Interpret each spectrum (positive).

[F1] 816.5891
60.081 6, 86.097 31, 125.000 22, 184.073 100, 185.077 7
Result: Best ion formula, uncertain: C46H84NNaO7P+. Likely class: Glycerophospholipids. It comes off at 3.9 min.
Peaks: 60.081: C3H10N+ | 86.097: C5H12N+

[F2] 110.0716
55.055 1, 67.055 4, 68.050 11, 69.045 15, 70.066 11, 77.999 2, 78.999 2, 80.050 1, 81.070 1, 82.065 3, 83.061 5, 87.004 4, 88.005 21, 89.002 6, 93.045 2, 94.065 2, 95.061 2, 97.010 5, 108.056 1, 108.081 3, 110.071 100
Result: Ion formula C5H8N3+; adduct and structure open. It comes off at 3.9 min.

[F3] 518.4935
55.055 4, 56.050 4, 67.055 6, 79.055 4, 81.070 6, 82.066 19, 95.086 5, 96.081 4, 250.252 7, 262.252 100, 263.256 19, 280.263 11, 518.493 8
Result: A weak lead: Cer 34:2;O2, C34H65NO3, [M+H-H2O]+. It comes off at 4.0 min.
Peaks: 55.055: C4H7+ | 56.050: C3H6N+ | 67.055: C5H7+ | 79.055: C6H7+ | 81.070: C6H9+ | 82.066: C5H8N+ | 95.086: C7H11+ | 96.081: C6H10N+ | 250.252: C17H32N+ | 262.252: C18H32N+ | 280.263: C18H34NO+ | 518.493: C34H64NO2+ (precursor)

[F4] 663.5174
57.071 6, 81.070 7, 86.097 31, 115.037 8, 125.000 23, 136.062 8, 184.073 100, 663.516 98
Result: Fragments with one fitting formula: 86.097 C5H12N+, 81.070 C6H9+, 57.071 C4H9+. Formula: undetermined. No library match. It comes off at 4.0 min.

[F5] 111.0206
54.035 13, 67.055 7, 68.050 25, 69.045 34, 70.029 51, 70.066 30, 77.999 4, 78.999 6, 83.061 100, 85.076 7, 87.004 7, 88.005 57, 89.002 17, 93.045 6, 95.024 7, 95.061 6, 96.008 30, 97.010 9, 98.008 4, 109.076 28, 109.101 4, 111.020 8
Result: Fragments with one fitting formula: 96.008 C4H2NO2+, 95.024 C4H3N2O+. Formula: undetermined. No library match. It comes off at 4.0 min.

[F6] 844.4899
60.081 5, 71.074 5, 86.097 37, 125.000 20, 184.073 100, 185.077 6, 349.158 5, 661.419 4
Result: Fragments with one fitting formula: 86.097 C5H12N+, 60.081 C3H10N+. Formula: undetermined. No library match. It comes off at 4.0 min.

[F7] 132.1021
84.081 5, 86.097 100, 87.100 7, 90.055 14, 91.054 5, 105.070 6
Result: [M+H]+ of C6H13NO2; a weak lead is Leucine, CC(C)CC(N)C(=O)O or something close to it. Likely class: Carboxylic acids and derivatives. It comes off at 4.0 min.
Peaks: 84.081: C5H10N+ | 86.097: C5H12N+ | 90.055: C3H8NO2+
Chance of each structure for C6H13NO2 [M+H]+: Leucine, CC(C)CC(N)C(=O)O (64%) | Isoleucine, CCC(C)C(N)C(=O)O (5%) | not listed (31%)

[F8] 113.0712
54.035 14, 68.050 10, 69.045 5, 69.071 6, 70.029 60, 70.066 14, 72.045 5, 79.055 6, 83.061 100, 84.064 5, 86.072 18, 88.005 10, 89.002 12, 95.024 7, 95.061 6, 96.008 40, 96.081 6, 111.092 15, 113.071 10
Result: C5H9N2O+; most likely C5H8N2O as [M+H]+. No structure assigned. It comes off at 4.0 min.
Peaks: 54.035: C3H4N+ | 68.050: C4H6N+ | 69.045: C3H5N2+ | 70.029: C3H4NO+ | 70.066: C4H8N+ | 72.045: C3H6NO+ | 83.061: C4H7N2+ | 95.061: C5H7N2+ | 113.071: C5H9N2O+ (precursor)

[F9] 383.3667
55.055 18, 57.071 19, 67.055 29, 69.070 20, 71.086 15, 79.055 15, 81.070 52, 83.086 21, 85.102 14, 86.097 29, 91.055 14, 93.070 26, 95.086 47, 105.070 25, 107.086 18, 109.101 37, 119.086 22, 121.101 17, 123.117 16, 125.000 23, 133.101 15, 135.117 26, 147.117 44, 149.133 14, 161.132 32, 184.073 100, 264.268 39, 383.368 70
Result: Fragments with one fitting formula: 161.132 C12H17+, 149.133 C11H17+, 147.117 C11H15+, 135.117 C10H15+, 133.101 C10H13+, 123.117 C9H15+, 121.101 C9H13+, 119.086 C9H11+, 109.101 C8H13+, 107.086 C8H11+, 105.070 C8H9+, 95.086 C7H11+, 93.070 C7H9+, 91.055 C7H7+, 86.097 C5H12N+, 85.102 C6H13+, 83.086 C6H11+, 81.070 C6H9+, 79.055 C6H7+, 71.086 C5H11+, 69.070 C5H9+, 67.055 C5H7+, 57.071 C4H9+, 55.055 C4H7+. Formula: undetermined. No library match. It comes off at 4.0 min.

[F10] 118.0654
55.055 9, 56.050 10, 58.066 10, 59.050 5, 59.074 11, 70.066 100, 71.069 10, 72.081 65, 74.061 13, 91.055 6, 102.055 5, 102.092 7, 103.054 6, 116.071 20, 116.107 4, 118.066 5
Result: Ion formula C8H8N+; adduct and structure open. It comes off at 4.0 min.

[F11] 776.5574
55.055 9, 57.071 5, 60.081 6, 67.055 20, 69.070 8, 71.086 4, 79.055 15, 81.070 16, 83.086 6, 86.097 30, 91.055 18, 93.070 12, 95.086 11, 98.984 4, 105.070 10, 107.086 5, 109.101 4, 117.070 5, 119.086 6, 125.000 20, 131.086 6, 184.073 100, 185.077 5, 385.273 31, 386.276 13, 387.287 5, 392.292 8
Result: Best ion formula, uncertain: C45H79NO7P+. Likely class: Glycerophospholipids. A better scan would help confirm this. It comes off at 4.1 min.
Peaks: 55.055: C4H7+ | 57.071: C4H9+ | 60.081: C3H10N+ | 67.055: C5H7+ | 69.070: C5H9+ | 71.086: C5H11+ | 79.055: C6H7+ | 81.070: C6H9+ | 83.086: C6H11+ | 86.097: C5H12N+ | 91.055: C7H7+ | 93.070: C7H9+ | 95.086: C7H11+ | 98.984: H4O4P+ | 105.070: C8H9+ | 107.086: C8H11+ | 109.101: C8H13+ | 117.070: C9H9+ | 119.086: C9H11+ | 125.000: C2H6O4P+ | 131.086: C10H11+ | 184.073: C5H15NO4P+ | 392.292: C20H43NO4P+

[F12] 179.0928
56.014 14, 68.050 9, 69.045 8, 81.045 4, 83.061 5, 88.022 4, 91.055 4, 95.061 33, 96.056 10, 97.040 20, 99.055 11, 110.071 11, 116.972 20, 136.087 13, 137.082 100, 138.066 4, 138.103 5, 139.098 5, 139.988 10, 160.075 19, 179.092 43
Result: C8H11N4O+; most likely C8H10N4O as [M+H]+. No structure assigned. It comes off at 4.1 min.
Peaks: 56.014: C2H2NO+ | 68.050: C4H6N+ | 69.045: C3H5N2+ | 81.045: C4H5N2+ | 83.061: C4H7N2+ | 95.061: C5H7N2+ | 96.056: C4H6N3+ | 97.040: C4H5N2O+ | 99.055: C4H7N2O+ | 110.071: C5H8N3+ | 136.087: C7H10N3+ | 137.082: C6H9N4+ | 138.066: C6H8N3O+ | 160.075: C8H8N4+• | 179.092: C8H11N4O+ (precursor)

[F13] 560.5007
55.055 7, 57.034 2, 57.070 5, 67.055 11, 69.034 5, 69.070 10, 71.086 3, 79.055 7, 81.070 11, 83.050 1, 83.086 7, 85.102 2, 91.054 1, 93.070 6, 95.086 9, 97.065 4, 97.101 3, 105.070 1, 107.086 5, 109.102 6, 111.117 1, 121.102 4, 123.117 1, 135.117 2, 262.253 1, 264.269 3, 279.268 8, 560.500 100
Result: C34H67NNaO3+; most likely C34H67NO3 as [M+Na]+. No structure assigned. It comes off at 4.1 min.
Peaks: 55.055: C4H7+ | 57.034: C3H5O+ | 57.070: C4H9+ | 67.055: C5H7+ | 69.034: C4H5O+ | 69.070: C5H9+ | 71.086: C5H11+ | 79.055: C6H7+ | 81.070: C6H9+ | 83.050: C5H7O+ | 83.086: C6H11+ | 85.102: C6H13+ | 91.054: C7H7+ | 93.070: C7H9+ | 95.086: C7H11+ | 97.065: C6H9O+ | 97.101: C7H13+ | 105.070: C8H9+ | 107.086: C8H11+ | 109.102: C8H13+ | 111.117: C8H15+ | 121.102: C9H13+ | 123.117: C9H15+ | 135.117: C10H15+ | 262.253: C18H32N+ | 264.269: C18H34N+ | 560.500: C34H67NNaO3+ (precursor)

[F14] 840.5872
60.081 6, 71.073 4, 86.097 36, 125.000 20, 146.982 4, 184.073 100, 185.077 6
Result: Best ion formula, uncertain: C48H84NNaO7P+. Likely class: Glycerophospholipids. A better scan would help confirm this. It comes off at 4.1 min.
Peaks: 60.081: C3H10N+ | 86.097: C5H12N+ | 146.982: C2H5NaO4P+

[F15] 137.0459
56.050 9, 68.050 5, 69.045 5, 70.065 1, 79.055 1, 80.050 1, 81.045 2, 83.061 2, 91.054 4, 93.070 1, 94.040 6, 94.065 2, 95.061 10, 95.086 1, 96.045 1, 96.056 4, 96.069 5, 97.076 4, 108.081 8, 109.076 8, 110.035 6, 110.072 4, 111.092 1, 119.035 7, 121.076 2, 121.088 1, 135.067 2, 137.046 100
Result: C5H5N4O+; most likely C5H4N4O as [M+H]+. No structure assigned. It comes off at 4.2 min.

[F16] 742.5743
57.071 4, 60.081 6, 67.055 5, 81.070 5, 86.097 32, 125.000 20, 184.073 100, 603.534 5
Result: Probably PC O-34:3, C42H80NO7P, as [M+H]+. It comes off at 4.2 min.
Peaks: 57.071: C4H9+ | 60.081: C3H10N+ | 67.055: C5H7+ | 81.070: C6H9+ | 86.097: C5H12N+ | 125.000: C2H6O4P+ | 184.073: C5H15NO4P+ | 603.534: C39H71O4+

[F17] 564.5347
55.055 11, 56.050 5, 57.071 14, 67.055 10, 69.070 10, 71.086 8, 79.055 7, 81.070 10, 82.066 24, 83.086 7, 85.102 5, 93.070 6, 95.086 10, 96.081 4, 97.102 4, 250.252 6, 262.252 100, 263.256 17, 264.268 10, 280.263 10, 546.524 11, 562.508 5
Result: A weak lead: Cer 36:2;O2, C36H69NO3, [M+H]+. It comes off at 4.2 min.
Peaks: 55.055: C4H7+ | 56.050: C3H6N+ | 57.071: C4H9+ | 67.055: C5H7+ | 69.070: C5H9+ | 71.086: C5H11+ | 79.055: C6H7+ | 81.070: C6H9+ | 82.066: C5H8N+ | 83.086: C6H11+ | 85.102: C6H13+ | 93.070: C7H9+ | 95.086: C7H11+ | 96.081: C6H10N+ | 97.102: C7H13+ | 262.252: C18H32N+ | 264.268: C18H34N+ | 280.263: C18H34NO+ | 546.524: C36H68NO2+

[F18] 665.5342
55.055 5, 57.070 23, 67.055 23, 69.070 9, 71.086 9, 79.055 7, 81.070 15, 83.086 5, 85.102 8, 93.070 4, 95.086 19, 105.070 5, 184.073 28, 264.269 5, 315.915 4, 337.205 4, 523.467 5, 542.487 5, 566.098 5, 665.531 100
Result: Fragments with one fitting formula: 105.070 C8H9+, 95.086 C7H11+, 93.070 C7H9+, 85.102 C6H13+, 83.086 C6H11+, 81.070 C6H9+, 79.055 C6H7+, 71.086 C5H11+, 69.070 C5H9+, 67.055 C5H7+, 57.070 C4H9+, 55.055 C4H7+. Formula: undetermined. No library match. It comes off at 4.2 min.

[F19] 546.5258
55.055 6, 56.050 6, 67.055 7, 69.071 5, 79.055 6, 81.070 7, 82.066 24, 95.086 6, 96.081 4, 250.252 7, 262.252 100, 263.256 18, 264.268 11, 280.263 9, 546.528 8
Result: A weak lead: Cer 36:2;O2, C36H69NO3, [M+H-H2O]+. It comes off at 4.2 min.
Peaks: 55.055: C4H7+ | 56.050: C3H6N+ | 67.055: C5H7+ | 69.071: C5H9+ | 79.055: C6H7+ | 81.070: C6H9+ | 82.066: C5H8N+ | 95.086: C7H11+ | 96.081: C6H10N+ | 250.252: C17H32N+ | 262.252: C18H32N+ | 264.268: C18H34N+ | 280.263: C18H34NO+ | 546.528: C36H68NO2+ (precursor)

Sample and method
Organism or sample type: Mus musculus
Acquired on: Q Exactive Plus
Material: large intestine tissue
Intestine segment position: A
Treatment: vehicle
Health: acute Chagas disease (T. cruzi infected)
Time: 10 days of treatment
Data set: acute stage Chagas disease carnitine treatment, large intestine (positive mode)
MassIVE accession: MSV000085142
